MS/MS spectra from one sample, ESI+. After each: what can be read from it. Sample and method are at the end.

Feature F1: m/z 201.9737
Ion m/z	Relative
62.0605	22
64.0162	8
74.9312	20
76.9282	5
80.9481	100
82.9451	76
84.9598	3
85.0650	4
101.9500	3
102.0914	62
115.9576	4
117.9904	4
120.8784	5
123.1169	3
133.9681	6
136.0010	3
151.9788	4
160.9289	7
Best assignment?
Reads as inorganic or metal-containing ion. Retention time: 14 s.

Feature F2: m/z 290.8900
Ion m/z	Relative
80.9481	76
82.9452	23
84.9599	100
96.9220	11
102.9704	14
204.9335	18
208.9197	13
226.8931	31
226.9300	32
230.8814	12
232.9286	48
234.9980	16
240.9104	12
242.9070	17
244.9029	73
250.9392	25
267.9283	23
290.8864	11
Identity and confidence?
Reads as inorganic or metal-containing ion. Retention time: 17 s.

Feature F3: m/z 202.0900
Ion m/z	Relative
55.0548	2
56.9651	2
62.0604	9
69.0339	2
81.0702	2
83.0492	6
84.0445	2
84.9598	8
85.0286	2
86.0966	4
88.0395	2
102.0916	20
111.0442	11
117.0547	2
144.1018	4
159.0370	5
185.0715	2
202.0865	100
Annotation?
Tentative formulas, best first: C9H16NO2S+ (score 0.43, explains 73%). Low-mass fragments fit 102.0916 C5H12NO+, 88.0395 C3H6NO2+, 86.0966 C5H12N+, 85.0286 C4H5O2+, 84.0445 C4H6NO+, 81.0702 C6H9+, 69.0339 C4H5O+, 62.0604 C2H8NO+, 55.0548 C4H7+. Commonly read as 86.0966 (leucine or isoleucine immonium), though other structures fit. Retention time: 29 s.

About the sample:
Source given for the study: environmental samples
MS platform: Q Exactive
Preparation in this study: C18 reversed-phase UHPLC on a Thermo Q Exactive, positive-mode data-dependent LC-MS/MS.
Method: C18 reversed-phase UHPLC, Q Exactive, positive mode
Study: EMP 500 Metabolomics
Keywords: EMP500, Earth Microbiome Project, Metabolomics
